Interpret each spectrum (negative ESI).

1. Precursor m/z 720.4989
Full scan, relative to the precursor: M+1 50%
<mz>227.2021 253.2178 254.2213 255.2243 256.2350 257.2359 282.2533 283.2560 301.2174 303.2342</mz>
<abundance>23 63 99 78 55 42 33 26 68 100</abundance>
C41H71NO7P-; most likely C41H72NO7P as [M-H]-. No structure assigned. Class: Glycerophospholipids. RT = 561 s CE 25.
Annotated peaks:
  303.2342 C20H31O2-
  301.2174 C20H29O2-
  253.2178 C16H29O2-
  227.2021 C14H27O2-

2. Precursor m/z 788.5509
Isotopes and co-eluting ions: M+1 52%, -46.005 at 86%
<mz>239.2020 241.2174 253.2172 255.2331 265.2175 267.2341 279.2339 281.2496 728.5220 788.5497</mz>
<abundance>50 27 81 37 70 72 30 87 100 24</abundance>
Composition C42H79NO10P-; not identified further. Class: Glycerophospholipids. RT = 562 s CE 25.
Annotated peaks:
  788.5497 precursor
  281.2496 C18H33O2-
  279.2339 C18H31O2-
  267.2341 C17H31O2-
  265.2175 C17H29O2-
  255.2331 C16H31O2-
  253.2172 C16H29O2-
  241.2174 C15H29O2-
  239.2020 C15H27O2-

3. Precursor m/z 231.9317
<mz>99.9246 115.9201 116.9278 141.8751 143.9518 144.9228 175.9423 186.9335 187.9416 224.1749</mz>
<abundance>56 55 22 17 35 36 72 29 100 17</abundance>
Reads as inorganic or metal-containing ion. RT = 567 s CE 25.

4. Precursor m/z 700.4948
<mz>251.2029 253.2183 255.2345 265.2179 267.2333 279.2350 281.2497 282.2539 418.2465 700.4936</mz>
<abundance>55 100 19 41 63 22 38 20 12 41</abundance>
Ion formula probably C38H71NO8P-. RT = 568 s CE 25.
Annotated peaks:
  700.4936 precursor
  281.2497 C18H33O2-
  267.2333 C17H31O2-
  265.2179 C17H29O2-
  255.2345 C16H31O2-
  253.2183 C16H29O2-
  251.2029 C16H27O2-

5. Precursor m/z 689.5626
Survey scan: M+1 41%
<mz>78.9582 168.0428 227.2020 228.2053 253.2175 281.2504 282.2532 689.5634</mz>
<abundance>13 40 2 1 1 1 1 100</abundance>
C38H78N2O6P-; most likely C38H79N2O6P as [M-H]-. No structure assigned. RT = 577 s CE 25.
Annotated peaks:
  689.5634 precursor
  168.0428 C4H11NO4P-

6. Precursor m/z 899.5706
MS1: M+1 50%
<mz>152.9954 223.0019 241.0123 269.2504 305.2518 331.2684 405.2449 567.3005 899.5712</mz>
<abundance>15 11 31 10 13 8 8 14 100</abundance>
Probably PI 39:4, C48H85O13P, as [M-H]-. RT = 578 s CE 25.
Annotated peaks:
  899.5712 precursor
  405.2449 C27H33O3-
  269.2504 C17H33O2-
  241.0123 C6H10O8P-
  223.0019 C6H8O7P-
  152.9954 C3H6O5P-

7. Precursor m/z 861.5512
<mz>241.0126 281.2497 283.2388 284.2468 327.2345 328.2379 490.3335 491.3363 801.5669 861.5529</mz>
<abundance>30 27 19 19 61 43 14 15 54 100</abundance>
C45H82O13P-; most likely C45H83O13P as [M-H]-. No structure assigned. Class: Glycerophospholipids. This scan alone may not settle the call. The spectrum may be mixed. RT = 578 s CE 25.
Annotated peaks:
  861.5529 precursor
  327.2345 C22H31O2-
  281.2497 C18H33O2-
  241.0126 C6H10O8P-

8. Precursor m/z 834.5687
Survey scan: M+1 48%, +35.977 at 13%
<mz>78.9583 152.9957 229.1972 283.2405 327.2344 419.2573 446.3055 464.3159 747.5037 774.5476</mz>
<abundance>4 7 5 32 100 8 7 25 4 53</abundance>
Probably PC O-38:7, C46H80NO7P, as [M+HCOO]-. RT = 582 s CE 25.
Annotated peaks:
  774.5476 C45H77NO7P- (loss of C2H4O2)
  464.3159 C23H47NO6P-
  446.3055 C23H45NO5P-
  419.2573 C21H40O6P-
  327.2344 C22H31O2-
  229.1972 C17H25-
  152.9957 C3H6O5P-

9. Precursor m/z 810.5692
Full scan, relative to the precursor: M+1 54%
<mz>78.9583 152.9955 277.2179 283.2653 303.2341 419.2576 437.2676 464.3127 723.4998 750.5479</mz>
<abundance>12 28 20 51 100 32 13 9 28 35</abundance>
C45H81NO9P-; most likely C44H80NO7P as [M+HCOO]-. No structure assigned. Class: Glycerophospholipids. This scan alone may not settle the call. RT = 583 s CE 25.
Annotated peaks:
  750.5479 C43H77NO7P- (loss of C2H4O2)
  723.4998 C41H72O8P- (loss of C4H9NO)
  437.2676 C21H42O7P-
  419.2576 C21H40O6P-
  303.2341 C20H31O2-
  283.2653 C18H35O2-
  277.2179 C18H29O2-
  152.9955 C3H6O5P-

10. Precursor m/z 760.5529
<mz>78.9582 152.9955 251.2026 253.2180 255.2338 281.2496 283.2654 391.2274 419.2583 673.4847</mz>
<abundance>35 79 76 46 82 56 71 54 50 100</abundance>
Ion formula probably C41H79NO9P-. The spectrum may be mixed. RT = 585 s CE 25.
Annotated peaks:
  673.4847 C37H70O8P- (loss of C4H9NO)
  419.2583 C21H40O6P-
  391.2274 C19H36O6P-
  283.2654 C18H35O2-
  281.2496 C18H33O2-
  255.2338 C16H31O2-
  253.2180 C16H29O2-
  251.2026 C16H27O2-
  152.9955 C3H6O5P-

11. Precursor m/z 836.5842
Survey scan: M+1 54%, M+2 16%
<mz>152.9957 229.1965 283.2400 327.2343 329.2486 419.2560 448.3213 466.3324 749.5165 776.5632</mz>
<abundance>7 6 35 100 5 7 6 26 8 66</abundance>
Tentatively the lipid PC O-38:6 (C46H82NO7P, [M+HCOO]-). RT = 586 s CE 25.
Annotated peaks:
  776.5632 C45H79NO7P- (loss of C2H4O2)
  749.5165 C43H74O8P- (loss of C4H9NO)
  466.3324 C23H49NO6P-
  448.3213 C23H47NO5P-
  329.2486 C22H33O2-
  327.2343 C22H31O2-
  229.1965 C17H25-
  152.9957 C3H6O5P-

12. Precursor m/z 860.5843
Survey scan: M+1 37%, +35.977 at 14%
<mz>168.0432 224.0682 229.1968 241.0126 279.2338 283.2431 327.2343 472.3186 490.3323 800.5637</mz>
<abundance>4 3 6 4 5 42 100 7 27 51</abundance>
Tentatively the lipid PC O-40:8 (C48H82NO7P, [M+HCOO]-). RT = 586 s CE 25.
Annotated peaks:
  800.5637 C47H79NO7P- (loss of C2H4O2)
  490.3323 C25H49NO6P-
  327.2343 C22H31O2-
  283.2431 C21H31-
  279.2338 C18H31O2-
  229.1968 C17H25-

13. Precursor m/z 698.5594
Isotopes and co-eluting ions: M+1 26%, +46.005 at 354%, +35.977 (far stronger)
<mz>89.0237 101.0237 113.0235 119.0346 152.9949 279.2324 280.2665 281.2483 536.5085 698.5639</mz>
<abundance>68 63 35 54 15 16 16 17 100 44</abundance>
Composition C40H76NO8-; not identified further. RT = 587 s CE 25.

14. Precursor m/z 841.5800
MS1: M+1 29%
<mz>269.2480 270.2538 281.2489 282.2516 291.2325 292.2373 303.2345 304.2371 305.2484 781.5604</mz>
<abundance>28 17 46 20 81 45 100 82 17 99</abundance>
Composition C46H83NO10P-; not identified further. The selected precursor is its M+1 isotope peak. RT = 588 s CE 25.

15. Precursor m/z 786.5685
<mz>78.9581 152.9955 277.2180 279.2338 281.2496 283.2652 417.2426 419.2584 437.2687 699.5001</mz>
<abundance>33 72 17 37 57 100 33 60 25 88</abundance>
C43H81NO9P-; most likely C43H82NO9P as [M-H]-. No structure assigned. The spectrum may be mixed. RT = 590 s CE 25.
Annotated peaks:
  699.5001 C39H72O8P- (loss of C4H9NO)
  437.2687 C21H42O7P-
  419.2584 C21H40O6P-
  417.2426 C21H38O6P-
  283.2652 C18H35O2-
  281.2496 C18H33O2-
  279.2338 C18H31O2-
  277.2180 C18H29O2-
  152.9955 C3H6O5P-

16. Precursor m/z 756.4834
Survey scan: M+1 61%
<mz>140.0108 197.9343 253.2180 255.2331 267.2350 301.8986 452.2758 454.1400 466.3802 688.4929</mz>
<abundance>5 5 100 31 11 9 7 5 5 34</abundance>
Tentative formulas, best first: C42H66N3O9- (66% of fragment height). RT = 592 s CE 25.

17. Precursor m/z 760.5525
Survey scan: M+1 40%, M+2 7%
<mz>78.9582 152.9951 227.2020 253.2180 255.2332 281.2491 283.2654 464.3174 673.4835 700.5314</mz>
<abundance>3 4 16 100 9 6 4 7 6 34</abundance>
C41H79NO9P-; most likely C40H78NO7P as [M+HCOO]-. No structure assigned. Class: Glycerophospholipids. RT = 592 s CE 25.
Annotated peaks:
  700.5314 C39H75NO7P- (loss of C2H4O2)
  673.4835 C37H70O8P- (loss of C4H9NO)
  281.2491 C18H33O2-
  255.2332 C16H31O2-
  253.2180 C16H29O2-
  227.2020 C14H27O2-

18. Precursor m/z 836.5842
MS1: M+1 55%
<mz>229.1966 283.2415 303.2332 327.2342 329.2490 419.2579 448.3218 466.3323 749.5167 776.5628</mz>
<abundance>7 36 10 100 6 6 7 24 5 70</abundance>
Tentatively the lipid PC O-38:6 (C46H82NO7P, [M+HCOO]-). RT = 593 s CE 25.
Annotated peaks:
  776.5628 C45H79NO7P- (loss of C2H4O2)
  749.5167 C43H74O8P- (loss of C4H9NO)
  466.3323 C23H49NO6P-
  448.3218 C23H47NO5P-
  419.2579 C21H40O6P-
  329.2490 C22H33O2-
  327.2342 C22H31O2-
  303.2332 C20H31O2-
  229.1966 C17H25-

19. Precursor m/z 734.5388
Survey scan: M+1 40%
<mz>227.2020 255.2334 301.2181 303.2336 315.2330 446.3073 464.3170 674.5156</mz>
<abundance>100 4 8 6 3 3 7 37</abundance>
Tentatively the lipid PC O-30:1 (C38H76NO7P, [M+HCOO]-). RT = 593 s CE 25.
Annotated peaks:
  674.5156 C37H73NO7P- (loss of C2H4O2)
  464.3170 C23H47NO6P-
  303.2336 C20H31O2-
  301.2181 C20H29O2-
  255.2334 C16H31O2-
  227.2020 C14H27O2-

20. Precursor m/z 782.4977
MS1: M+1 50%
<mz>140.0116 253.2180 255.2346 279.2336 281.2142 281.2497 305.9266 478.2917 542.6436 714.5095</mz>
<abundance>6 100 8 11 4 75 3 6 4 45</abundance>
Probably PE 34:2, C39H74NO8P, as [M-H+HCOONa]-. Another ion of the same compound would help confirm this. RT = 594 s CE 25.
Annotated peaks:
  478.2917 C21H46NNaO7P-
  281.2497 C18H33O2-
  279.2336 C18H31O2-
  255.2346 C16H31O2-
  253.2180 C16H29O2-

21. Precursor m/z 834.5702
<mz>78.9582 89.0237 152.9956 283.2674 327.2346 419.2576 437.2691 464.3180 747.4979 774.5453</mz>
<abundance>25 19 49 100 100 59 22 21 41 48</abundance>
Composition C47H81NO9P-; not identified further. Class: Glycerophospholipids. The spectrum may be mixed. RT = 596 s CE 25.
Annotated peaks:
  774.5453 C45H77NO7P- (loss of C2H4O2)
  747.4979 C43H72O8P- (loss of C4H9NO)
  464.3180 C30H42NO3-
  437.2691 C21H42O7P-
  419.2576 C21H40O6P-
  327.2346 C22H31O2-
  152.9956 C3H6O5P-

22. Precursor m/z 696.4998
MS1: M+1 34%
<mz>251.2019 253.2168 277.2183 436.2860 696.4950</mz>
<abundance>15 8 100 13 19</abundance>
C39H71NO7P-; most likely C39H72NO7P as [M-H]-. No structure assigned. Class: Glycerophospholipids. RT = 596 s CE 25.
Annotated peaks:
  696.4950 precursor
  277.2183 C18H29O2-
  251.2019 C16H27O2-

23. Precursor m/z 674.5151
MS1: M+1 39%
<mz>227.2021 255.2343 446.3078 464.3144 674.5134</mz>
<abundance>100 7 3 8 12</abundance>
C37H73NO7P-; most likely C37H74NO7P as [M-H]-. No structure assigned. Class: Glycerophospholipids. RT = 596 s CE 25.
Annotated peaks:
  674.5134 precursor
  255.2343 C16H31O2-
  227.2021 C14H27O2-

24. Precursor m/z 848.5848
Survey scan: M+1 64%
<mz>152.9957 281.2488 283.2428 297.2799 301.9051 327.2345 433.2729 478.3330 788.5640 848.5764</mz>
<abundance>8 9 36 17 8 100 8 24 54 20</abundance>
C48H83NO9P-; most likely C47H82NO7P as [M+HCOO]-. No structure assigned. Class: Glycerophospholipids. RT = 597 s CE 25.
Annotated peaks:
  848.5764 precursor
  788.5640 C46H79NO7P- (loss of C2H4O2)
  433.2729 C22H42O6P-
  327.2345 C22H31O2-
  297.2799 C19H37O2-
  281.2488 C18H33O2-
  152.9957 C3H6O5P-

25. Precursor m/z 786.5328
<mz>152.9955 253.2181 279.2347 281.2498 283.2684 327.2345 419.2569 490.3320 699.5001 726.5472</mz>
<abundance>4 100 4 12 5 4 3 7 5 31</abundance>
Ion formula probably C42H77NO10P-. Class: Glycerophospholipids. The spectrum may be mixed. RT = 602 s CE 25.
Annotated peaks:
  699.5001 C39H72O8P- (loss of C3H5NO2)
  490.3320 C25H49NO6P-
  281.2498 C18H33O2-
  253.2181 C16H29O2-
  152.9955 C3H6O5P-

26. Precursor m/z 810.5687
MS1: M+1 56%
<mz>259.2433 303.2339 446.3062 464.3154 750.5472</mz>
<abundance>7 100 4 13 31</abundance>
Tentatively the lipid PC O-36:5 (C44H80NO7P, [M+HCOO]-). RT = 603 s CE 25.
Annotated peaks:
  750.5472 C43H77NO7P- (loss of C2H4O2)
  464.3154 C23H47NO6P-
  446.3062 C23H45NO5P-
  303.2339 C20H31O2-
  259.2433 C19H31-

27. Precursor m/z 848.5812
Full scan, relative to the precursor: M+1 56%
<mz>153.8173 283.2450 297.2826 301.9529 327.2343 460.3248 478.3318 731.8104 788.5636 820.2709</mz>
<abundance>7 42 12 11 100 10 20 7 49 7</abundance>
C48H83NO9P-; most likely C47H82NO7P as [M+HCOO]-. No structure assigned. Class: Glycerophospholipids. RT = 604 s CE 25.
Annotated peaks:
  788.5636 C46H79NO7P- (loss of C2H4O2)
  478.3318 C24H49NO6P-
  460.3248 C31H42NO2-
  327.2343 C22H31O2-

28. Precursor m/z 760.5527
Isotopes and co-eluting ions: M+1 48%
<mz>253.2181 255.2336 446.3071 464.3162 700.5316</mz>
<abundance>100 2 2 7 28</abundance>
Tentatively the lipid PC O-32:2 (C40H78NO7P, [M+HCOO]-). RT = 605 s CE 25.
Annotated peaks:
  700.5316 C39H75NO7P- (loss of C2H4O2)
  464.3162 C23H47NO6P-
  253.2181 C16H29O2-

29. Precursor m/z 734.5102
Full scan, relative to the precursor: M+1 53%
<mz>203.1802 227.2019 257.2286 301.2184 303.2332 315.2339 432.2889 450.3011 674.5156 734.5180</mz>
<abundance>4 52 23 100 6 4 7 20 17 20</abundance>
No confident match or formula. RT = 606 s CE 25.

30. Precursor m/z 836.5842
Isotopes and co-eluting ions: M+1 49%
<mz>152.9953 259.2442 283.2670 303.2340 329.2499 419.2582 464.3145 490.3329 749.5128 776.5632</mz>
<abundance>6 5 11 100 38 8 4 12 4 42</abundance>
Tentatively the lipid PC O-38:6 (C46H82NO7P, [M+HCOO]-). RT = 607 s CE 25.
Annotated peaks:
  776.5632 C45H79NO7P- (loss of C2H4O2)
  490.3329 C25H49NO6P-
  419.2582 C21H40O6P-
  329.2499 C22H33O2-
  303.2340 C20H31O2-
  259.2442 C19H31-
  152.9953 C3H6O5P-

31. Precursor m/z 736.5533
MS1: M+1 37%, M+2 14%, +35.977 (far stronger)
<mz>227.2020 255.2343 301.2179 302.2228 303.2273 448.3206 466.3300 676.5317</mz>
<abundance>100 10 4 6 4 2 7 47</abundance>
Probably PC O-30:0, C38H78NO7P, as [M+HCOO]-. RT = 607 s CE 25.
Annotated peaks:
  676.5317 C37H75NO7P- (loss of C2H4O2)
  301.2179 C20H29O2-
  255.2343 C16H31O2-
  227.2020 C14H27O2-

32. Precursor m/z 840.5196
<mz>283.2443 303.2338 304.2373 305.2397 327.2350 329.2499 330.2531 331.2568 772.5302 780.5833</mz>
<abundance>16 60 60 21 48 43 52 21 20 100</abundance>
Composition C46H76NNaO9P-; not identified further. Class: Glycerophospholipids. Another ion of the same compound would help confirm this. The spectrum may be mixed. RT = 610 s CE 25.
Annotated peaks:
  329.2499 C22H33O2-
  303.2338 C20H31O2-
  283.2443 C21H31-

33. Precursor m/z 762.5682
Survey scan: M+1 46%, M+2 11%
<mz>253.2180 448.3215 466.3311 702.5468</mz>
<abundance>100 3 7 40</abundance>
Tentatively the lipid PC O-32:1 (C40H80NO7P, [M+HCOO]-). RT = 612 s CE 25.
Annotated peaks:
  702.5468 C39H77NO7P- (loss of C2H4O2)
  466.3311 C23H49NO6P-
  253.2180 C16H29O2-

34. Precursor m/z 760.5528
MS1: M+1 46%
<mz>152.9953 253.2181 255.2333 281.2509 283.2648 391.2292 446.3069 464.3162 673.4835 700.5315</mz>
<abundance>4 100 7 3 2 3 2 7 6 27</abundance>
C41H79NO9P-; most likely C40H78NO7P as [M+HCOO]-. No structure assigned. Class: Glycerophospholipids. RT = 612 s CE 25.
Annotated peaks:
  700.5315 C39H75NO7P- (loss of C2H4O2)
  673.4835 C37H70O8P- (loss of C4H9NO)
  464.3162 C23H47NO6P-
  255.2333 C16H31O2-
  253.2181 C16H29O2-
  152.9953 C3H6O5P-

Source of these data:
Organism: Homo sapiens
Mass spectrometer: ABI Sciex 6600 TripleTOF
Strain: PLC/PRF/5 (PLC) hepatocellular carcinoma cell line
Genotype: wild type
Material: Cultured cells
Run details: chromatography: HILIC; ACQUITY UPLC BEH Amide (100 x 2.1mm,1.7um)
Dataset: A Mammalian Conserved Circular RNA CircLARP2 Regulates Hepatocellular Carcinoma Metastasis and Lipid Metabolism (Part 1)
